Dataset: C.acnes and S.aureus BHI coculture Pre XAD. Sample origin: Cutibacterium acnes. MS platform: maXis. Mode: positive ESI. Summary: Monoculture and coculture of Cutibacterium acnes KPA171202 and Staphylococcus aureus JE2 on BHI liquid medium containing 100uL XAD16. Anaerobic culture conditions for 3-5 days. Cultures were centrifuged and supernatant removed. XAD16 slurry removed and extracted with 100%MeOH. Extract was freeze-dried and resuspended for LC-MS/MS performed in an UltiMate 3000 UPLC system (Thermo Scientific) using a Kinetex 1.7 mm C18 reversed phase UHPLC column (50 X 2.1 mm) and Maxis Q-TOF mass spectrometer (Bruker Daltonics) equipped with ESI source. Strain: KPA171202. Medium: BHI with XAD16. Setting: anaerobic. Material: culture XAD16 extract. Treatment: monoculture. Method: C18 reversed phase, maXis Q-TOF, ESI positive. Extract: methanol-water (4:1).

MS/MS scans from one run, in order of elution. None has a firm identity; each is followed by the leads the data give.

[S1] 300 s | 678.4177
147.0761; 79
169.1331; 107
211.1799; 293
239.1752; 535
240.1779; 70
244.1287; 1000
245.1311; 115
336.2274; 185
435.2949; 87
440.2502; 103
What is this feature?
Best ion formula, uncertain: C33H56N7O8+.
Peak formulas, by exact mass: 440.2502: C20H34N5O6+; 336.2274: C18H30N3O3+; 244.1287: C10H18N3O4+; 239.1752: C13H23N2O2+; 211.1799: C12H23N2O+; 169.1331: C9H17N2O+; 147.0761: C5H11N2O3+

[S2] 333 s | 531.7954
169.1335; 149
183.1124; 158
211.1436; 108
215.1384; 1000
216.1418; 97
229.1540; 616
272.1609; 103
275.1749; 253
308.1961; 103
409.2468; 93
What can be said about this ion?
By mass alone: 169.1335 C9H17N2O+.

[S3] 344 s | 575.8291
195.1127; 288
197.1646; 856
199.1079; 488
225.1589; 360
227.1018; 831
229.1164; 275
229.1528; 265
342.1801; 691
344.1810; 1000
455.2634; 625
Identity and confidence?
No annotation.

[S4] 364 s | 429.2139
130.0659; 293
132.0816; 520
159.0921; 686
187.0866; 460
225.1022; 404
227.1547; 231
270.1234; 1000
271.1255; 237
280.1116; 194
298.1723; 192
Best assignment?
Likely formula C22H28N4O5 ([M+H]+, ion C22H29N4O5+).
Ranked candidates for C22H28N4O5 [M+H]+: CC(C)CC(NC(=O)C(Cc1c[nH]c2ccccc12)NC(=O)C1CCC(=O)N1)C(=O)O (in silico), p=8%; CCC(C)C(NC(=O)C(Cc1c[nH]c2ccccc12)NC(=O)C1CCC(=O)N1)C(=O)O (in silico), p=4%; something else, p=88%
Peak formulas, by exact mass: 280.1116: C21H14N+; 270.1234: C15H16N3O2+; 227.1547: C15H19N2+; 225.1022: C14H13N2O+; 187.0866: C11H11N2O+; 159.0921: C10H11N2+; 132.0816: C9H10N+; 130.0659: C9H8N+

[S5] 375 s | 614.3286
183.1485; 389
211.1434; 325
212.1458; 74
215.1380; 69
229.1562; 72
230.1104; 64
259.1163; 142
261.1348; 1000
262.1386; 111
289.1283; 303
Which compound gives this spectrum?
Best ion formula, uncertain: C30H44N7O7+.
Peak formulas, by exact mass: 261.1348: C13H17N4O2+; 259.1163: C10H17N3O5+•; 215.1380: C10H19N2O3+; 211.1434: C11H19N2O2+; 183.1485: C10H19N2O+

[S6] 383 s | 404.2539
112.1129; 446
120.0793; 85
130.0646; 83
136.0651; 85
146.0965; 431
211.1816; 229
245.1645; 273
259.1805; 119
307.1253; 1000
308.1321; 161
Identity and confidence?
By mass alone: 146.0965 C10H12N+, 130.0646 C9H8N+.

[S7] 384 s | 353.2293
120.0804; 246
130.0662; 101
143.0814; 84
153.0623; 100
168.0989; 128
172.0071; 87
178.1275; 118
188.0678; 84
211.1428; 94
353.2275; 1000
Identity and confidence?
By mass alone: 143.0814 C6H11N2O2+, 120.0804 C8H10N+.

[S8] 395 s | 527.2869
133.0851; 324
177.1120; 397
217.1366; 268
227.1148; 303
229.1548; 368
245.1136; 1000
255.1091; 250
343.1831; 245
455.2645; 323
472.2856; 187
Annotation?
No confident match or formula.

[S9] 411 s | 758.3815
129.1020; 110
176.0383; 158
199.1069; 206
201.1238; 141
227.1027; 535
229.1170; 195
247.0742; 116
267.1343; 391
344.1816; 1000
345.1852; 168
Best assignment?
Best ion formula, uncertain: C37H53N6O11+. The selected precursor is its M+1 isotope peak.

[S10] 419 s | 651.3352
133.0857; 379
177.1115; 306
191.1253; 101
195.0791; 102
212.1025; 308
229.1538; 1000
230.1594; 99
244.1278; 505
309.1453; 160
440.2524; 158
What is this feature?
By mass alone: 133.0857 C6H13O3+.

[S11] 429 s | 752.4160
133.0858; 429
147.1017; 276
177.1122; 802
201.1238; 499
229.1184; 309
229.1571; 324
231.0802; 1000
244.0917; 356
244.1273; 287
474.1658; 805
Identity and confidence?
By mass alone: 147.1017 C7H15O3+, 133.0858 C6H13O3+.

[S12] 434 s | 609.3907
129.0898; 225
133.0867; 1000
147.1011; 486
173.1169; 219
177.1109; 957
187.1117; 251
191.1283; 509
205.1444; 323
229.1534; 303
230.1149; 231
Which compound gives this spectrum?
By mass alone: 173.1169 C9H17O3+, 147.1011 C7H15O3+.

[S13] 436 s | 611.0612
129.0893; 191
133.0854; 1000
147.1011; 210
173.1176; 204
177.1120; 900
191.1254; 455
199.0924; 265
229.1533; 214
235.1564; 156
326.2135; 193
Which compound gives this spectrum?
By mass alone: 173.1176 C9H17O3+, 147.1011 C7H15O3+.

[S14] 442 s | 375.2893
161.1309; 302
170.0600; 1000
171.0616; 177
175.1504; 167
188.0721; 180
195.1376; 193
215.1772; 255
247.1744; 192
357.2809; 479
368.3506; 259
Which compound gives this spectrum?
Best ion formula, uncertain: C24H39O3+. Some main peaks are unassigned, so the spectrum may be mixed.

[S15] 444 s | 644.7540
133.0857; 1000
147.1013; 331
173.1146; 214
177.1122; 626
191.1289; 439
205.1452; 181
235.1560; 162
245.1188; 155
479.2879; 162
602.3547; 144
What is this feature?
By mass alone: 147.1013 C7H15O3+, 133.0857 C6H13O3+.

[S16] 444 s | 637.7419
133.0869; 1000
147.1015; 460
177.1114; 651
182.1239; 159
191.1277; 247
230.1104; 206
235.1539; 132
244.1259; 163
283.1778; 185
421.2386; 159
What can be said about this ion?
By mass alone: 147.1015 C7H15O3+.

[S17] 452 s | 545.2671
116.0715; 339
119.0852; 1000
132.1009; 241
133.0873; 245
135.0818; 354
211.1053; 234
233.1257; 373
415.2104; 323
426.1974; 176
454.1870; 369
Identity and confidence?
By mass alone: 119.0852 C9H11+.

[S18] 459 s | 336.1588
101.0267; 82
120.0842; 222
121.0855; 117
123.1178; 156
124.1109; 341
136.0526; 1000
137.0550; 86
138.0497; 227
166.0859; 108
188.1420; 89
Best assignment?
By mass alone: 121.0855 C5H13O3+.

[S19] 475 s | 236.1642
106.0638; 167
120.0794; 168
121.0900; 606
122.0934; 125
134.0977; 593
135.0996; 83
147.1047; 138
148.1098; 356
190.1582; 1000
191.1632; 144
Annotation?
Best ion formula, uncertain: C14H22NO2+. The call may need more than this one scan.

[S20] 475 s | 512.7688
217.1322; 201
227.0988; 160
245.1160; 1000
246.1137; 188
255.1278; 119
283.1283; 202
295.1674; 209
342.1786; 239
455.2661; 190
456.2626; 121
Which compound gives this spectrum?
No annotation.

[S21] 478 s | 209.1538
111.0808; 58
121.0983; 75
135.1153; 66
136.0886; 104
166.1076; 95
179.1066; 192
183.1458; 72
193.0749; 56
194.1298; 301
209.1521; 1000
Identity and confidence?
Best ion formula, uncertain: C13H21O2+.
Peak formulas, by exact mass: 209.1521: precursor; 194.1298: C12H18O2+•; 179.1066: C11H15O2+ (C2H6 lost); 136.0886: C9H12O+•; 111.0808: C7H11O+ (C6H10O lost)

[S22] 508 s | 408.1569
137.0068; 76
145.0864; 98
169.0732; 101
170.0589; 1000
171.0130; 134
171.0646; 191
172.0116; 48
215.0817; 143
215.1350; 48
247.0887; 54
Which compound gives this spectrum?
Best ion formula, uncertain: C22H22N3O5+. A better scan would help confirm this.
Peak formulas, by exact mass: 215.0817: C12H11N2O2+; 170.0589: C11H8NO+; 169.0732: C8H11NO3+•; 145.0864: C7H13O3+

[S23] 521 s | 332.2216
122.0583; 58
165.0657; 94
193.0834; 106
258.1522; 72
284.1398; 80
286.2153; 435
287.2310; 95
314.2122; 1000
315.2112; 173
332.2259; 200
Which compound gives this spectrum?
Ion formula C20H30NO3+; adduct and structure open. A better scan would help confirm this.
Peak formulas, by exact mass: 314.2122: C20H28NO2+ (H2O lost); 286.2153: C19H28NO+ (CH2O2 lost)

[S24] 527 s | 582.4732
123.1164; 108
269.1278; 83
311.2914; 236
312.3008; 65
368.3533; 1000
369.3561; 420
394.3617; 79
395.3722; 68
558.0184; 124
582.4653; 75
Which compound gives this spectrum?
Best ion formula, uncertain: C34H64NO6+. A better scan would help confirm this.
Peak formulas, by exact mass: 582.4653: precursor; 368.3533: C23H46NO2+; 123.1164: C9H15+

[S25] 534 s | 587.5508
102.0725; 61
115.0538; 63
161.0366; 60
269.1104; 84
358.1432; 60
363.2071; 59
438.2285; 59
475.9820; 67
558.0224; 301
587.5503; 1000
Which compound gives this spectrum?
Best ion formula, uncertain: C36H72N2NaO2+. Another ion of the same compound would help confirm this.

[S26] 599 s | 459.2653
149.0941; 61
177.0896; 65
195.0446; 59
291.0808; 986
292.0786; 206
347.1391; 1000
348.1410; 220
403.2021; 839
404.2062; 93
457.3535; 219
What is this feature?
Losses from the precursor: C4H8 to 403.2021.

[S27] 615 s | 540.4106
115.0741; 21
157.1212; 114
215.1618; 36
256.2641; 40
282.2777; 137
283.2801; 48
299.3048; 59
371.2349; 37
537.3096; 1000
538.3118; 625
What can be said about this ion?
Best ion formula, uncertain: C27H58NO9+. Some main peaks are unassigned, so the spectrum may be mixed.

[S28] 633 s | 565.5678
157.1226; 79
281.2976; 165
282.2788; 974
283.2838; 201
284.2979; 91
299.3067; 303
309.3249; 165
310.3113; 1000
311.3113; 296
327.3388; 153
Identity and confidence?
[M+H]+ of C36H72N2O2; a weak lead is N-[2-(hexadecanoylamino)ethyl]octadecanamide, CCCCCCCCCCCCCCCCCC(=O)NCCNC(=O)CCCCCCCCCCCCCCC or something close to it. A better scan would help confirm this.
Ranked candidates for C36H72N2O2 [M+H]+: N-[2-(hexadecanoylamino)ethyl]octadecanamide, CCCCCCCCCCCCCCCCCC(=O)NCCNC(=O)CCCCCCCCCCCCCCC, p=69%; something else, p=31%
Peak formulas, by exact mass: 310.3113: C20H40NO+; 282.2788: C18H36NO+; 157.1226: C9H17O2+

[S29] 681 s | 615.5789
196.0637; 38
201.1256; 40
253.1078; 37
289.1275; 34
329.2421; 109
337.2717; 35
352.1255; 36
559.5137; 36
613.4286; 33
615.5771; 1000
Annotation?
Best ion formula, uncertain: C38H76N2NaO2+. Another ion of the same compound would help confirm this.
